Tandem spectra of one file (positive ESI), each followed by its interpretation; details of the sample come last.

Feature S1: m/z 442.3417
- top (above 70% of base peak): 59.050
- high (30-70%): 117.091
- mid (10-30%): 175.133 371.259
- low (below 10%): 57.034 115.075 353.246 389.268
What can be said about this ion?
Low-mass fragments fit 117.091 C6H13O2+, 115.075 C6H11O2+, 59.050 C3H7O+, 57.034 C3H5O+. It comes off at 4.2 min.

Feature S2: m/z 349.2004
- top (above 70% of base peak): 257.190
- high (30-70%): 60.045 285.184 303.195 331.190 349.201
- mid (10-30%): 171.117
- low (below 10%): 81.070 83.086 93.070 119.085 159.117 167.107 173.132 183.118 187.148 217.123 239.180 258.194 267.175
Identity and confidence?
Likely formula C20H28O5 ([M+H]+, ion C20H29O5+). (p = 0.87). It comes off at 4.2 min.
Peak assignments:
81.070 C6H9+
83.086 C6H11+
93.070 C7H9+
119.085 C9H11+
159.117 C12H15+
167.107 C10H15O2+
171.117 C13H15+
173.132 C13H17+
187.148 C14H19+
217.123 C14H17O2+
239.180 C18H23+
257.190 C18H25O+
267.175 C19H23O+
285.184 C19H25O2+
303.195 C19H27O3+
331.190 C20H27O4+
349.201 C20H29O5+ precursor
Ranked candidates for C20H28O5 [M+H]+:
Gibberellin A53, C=C1CC23CC1(O)CCC2C1(C)CCCC(C)(C(=O)O)C1C3C(=O)O (0.18)
C=C1CC23CC1CCC2C1(CO)CCCC(C)(C(=O)O)C1C3C(=O)O (0.09)
C=C1CC23CCC1(O)CC2C1(C)CCCC(C)(C(=O)O)C1C3C(=O)O (0.04)
Gibberellin A14, C=C1CC23CC1CCC2C1(C)CCC(O)C(C)(C(=O)O)C1C3C(=O)O (0.04)
C=C1CC23CC1CCC2C1(C)CCCC(C)(C(=O)O)C1(O)C3C(=O)O (0.04)
something else (0.61)

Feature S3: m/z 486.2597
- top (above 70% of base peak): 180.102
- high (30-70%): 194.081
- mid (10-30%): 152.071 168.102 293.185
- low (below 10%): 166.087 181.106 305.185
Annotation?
Likely formula C26H35N3O6 ([M+H]+, ion C26H36N3O6+). (p = 0.81). It comes off at 4.3 min.
Peak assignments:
152.071 C8H10NO2+
166.087 C9H12NO2+
168.102 C9H14NO2+
180.102 C10H14NO2+
194.081 C10H12NO3+
293.185 C16H25N2O3+
305.185 C17H25N2O3+
Ranked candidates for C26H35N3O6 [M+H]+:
CCC1C(=O)NC(Cc2[nH]c(Cc3[nH]c(C=O)c(C)c3CCC(=O)O)c(CCC(=O)O)c2C)C1C (in silico) (0.12)
something else (0.88)

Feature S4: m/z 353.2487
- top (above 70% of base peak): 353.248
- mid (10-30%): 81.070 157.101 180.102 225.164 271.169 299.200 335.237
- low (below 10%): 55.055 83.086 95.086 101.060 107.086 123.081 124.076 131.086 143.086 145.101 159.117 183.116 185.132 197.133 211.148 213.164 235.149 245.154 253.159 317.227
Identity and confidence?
Composition C24H33O2+; not identified further. This scan alone may not settle the call. (p = 0.92). It comes off at 4.3 min.
Peak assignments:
55.055 C4H7+
81.070 C6H9+
83.086 C6H11+
95.086 C7H11+
101.060 C5H9O2+
107.086 C8H11+
123.081 C8H11O+
131.086 C10H11+
143.086 C11H11+
145.101 C11H13+
157.101 C12H13+
159.117 C12H15+
183.116 C14H15+
185.132 C14H17+
197.133 C15H17+
211.148 C16H19+
213.164 C16H21+
225.164 C17H21+
235.149 C18H19+
245.154 C16H21O2+
253.159 C18H21O+
271.169 C18H23O2+
299.200 C20H27O2+
317.227 C24H29+
335.237 C24H31O+
353.248 C24H33O2+ precursor

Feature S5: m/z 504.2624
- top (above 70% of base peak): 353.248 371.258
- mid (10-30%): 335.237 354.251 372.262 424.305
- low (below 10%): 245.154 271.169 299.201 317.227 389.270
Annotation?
Likely formula C24H38O8S ([M+NH4]+, ion C24H42NO8S+). It comes off at 4.3 min.

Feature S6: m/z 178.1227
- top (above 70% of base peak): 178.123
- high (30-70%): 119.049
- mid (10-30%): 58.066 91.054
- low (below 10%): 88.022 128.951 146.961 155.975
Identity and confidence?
Likely trimethyl(phenacyl)azanium, C[N+](C)(C)CC(=O)c1ccccc1 (C11H16NO, [M]+). This scan alone may not settle the call. (p = 0.72). It comes off at 4.3 min.
Peak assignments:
58.066 C3H8N+ dimethyliminium
91.054 C7H7+
119.049 C8H7O+ (*CC(=O)c1ccccc1)
178.123 C11H16NO+ precursor
Ranked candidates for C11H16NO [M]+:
trimethyl(phenacyl)azanium, C[N+](C)(C)CC(=O)c1ccccc1 (0.72)
something else (0.28)

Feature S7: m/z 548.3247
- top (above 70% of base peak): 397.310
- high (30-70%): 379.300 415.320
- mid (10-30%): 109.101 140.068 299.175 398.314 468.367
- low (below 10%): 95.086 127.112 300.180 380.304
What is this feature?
Ion formula probably C27H50NO8S+. It comes off at 4.3 min.

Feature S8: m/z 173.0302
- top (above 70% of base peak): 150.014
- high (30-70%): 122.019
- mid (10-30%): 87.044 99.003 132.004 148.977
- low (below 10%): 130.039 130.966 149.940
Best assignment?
Reads as inorganic or metal-containing ion. This scan alone may not settle the call. (p = 0.78). It comes off at 4.3 min.

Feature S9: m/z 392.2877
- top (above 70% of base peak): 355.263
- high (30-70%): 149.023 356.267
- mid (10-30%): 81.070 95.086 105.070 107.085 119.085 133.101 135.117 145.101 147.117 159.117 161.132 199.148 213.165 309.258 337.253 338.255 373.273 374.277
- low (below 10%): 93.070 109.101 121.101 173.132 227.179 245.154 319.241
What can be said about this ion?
Likely 12-Ketolithocholic acid, CC(CCC(=O)O)C1CCC2C3CCC4CC(O)CCC4(C)C3CC(=O)C12C or a close isomer (C24H38O4, [M+H]+). Likely class: Steroids and steroid derivatives. What was isolated is the M+1 isotope of that ion. (p = 0.78). It comes off at 4.3 min.

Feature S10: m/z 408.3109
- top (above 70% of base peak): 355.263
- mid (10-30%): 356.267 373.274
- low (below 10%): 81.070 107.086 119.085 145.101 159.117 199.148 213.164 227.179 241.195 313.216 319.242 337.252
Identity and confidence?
[M+NH4]+ of C24H38O4; a weak lead is 7alpha-hydroxy-3-oxo-5beta-cholan-24-oate, CC(CCC(=O)O)C1CCC2C3C(O)CC4CC(=O)CCC4(C)C3CCC12C or something close to it. Likely class: Steroids and steroid derivatives. (p = 0.69). It comes off at 4.3 min.
Peak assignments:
81.070 C6H9+
107.086 C8H11+
119.085 C9H11+
145.101 C11H13+
159.117 C12H15+
199.148 C15H19+
213.164 C16H21+
313.216 C21H29O2+
319.242 C24H31+
337.252 C24H33O+
355.263 C24H35O2+
373.274 C24H37O3+
Ranked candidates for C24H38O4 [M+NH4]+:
Apocholic acid, CC(CCC(=O)O)C1CCC2=C3CCC4CC(O)CCC4(C)C3CC(O)C21C (0.30)
7alpha-hydroxy-3-oxo-5beta-cholan-24-oate, CC(CCC(=O)O)C1CCC2C3C(O)CC4CC(=O)CCC4(C)C3CCC12C (0.12)
something else (0.58)

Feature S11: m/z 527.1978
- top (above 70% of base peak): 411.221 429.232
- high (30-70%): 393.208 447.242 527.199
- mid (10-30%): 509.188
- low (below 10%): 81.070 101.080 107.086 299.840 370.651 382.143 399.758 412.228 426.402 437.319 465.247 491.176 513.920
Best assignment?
Precursor loses H2O to 509.188, SO3 to 447.242. Low-mass fragments fit 81.070 C6H9+. Candidate ion formulas, none certain: C25H36ClN2O6S+, score 0.10; C31H31N2O4S+, score 0.10. It comes off at 4.3 min.

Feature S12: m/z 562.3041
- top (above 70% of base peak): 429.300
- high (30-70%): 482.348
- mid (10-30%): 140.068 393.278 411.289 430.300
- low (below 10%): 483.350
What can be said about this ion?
Composition C27H48NO9S+; not identified further. This scan alone may not settle the call. It comes off at 4.4 min.

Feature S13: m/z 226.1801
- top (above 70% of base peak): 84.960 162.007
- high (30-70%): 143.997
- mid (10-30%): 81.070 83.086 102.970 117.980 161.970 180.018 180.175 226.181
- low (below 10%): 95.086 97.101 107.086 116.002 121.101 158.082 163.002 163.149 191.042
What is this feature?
Ion formula probably C13H24NO2+. Much of the strong signal is not assigned to this ion. It comes off at 4.4 min.

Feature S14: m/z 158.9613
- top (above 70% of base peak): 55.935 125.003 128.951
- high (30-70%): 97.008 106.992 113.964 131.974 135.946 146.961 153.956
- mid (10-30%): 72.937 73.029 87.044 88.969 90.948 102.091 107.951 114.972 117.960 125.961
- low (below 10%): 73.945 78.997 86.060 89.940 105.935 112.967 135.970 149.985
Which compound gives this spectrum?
Reads as inorganic or metal-containing ion. (p = 0.80). It comes off at 4.4 min.

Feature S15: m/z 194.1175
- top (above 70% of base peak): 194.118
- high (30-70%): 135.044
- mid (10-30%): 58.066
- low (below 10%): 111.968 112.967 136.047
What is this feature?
[M]+ of C11H16NO2; best candidate, uncertain: (4-carboxyphenyl)methyl-trimethylazanium, C[N+](C)(C)Cc1ccc(C(=O)O)cc1. (p = 0.57). It comes off at 4.4 min.
Peak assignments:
58.066 C3H8N+
135.044 C8H7O2+
194.118 C11H16NO2+ precursor
Ranked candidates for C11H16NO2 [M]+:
(4-carboxyphenyl)methyl-trimethylazanium, C[N+](C)(C)Cc1ccc(C(=O)O)cc1 (0.57)
(3-carboxyphenyl)methyl-trimethylazanium, C[N+](C)(C)Cc1cccc(C(=O)O)c1 (0.06)
something else (0.37)

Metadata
Species: Mus musculus
MS platform: Q Exactive
Preparation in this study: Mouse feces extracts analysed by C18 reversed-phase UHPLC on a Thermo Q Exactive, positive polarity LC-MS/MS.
Genotype: Fpr1 knockout
Medium: high-fat diet
Material: feces
Dataset: SEED - Fpr1
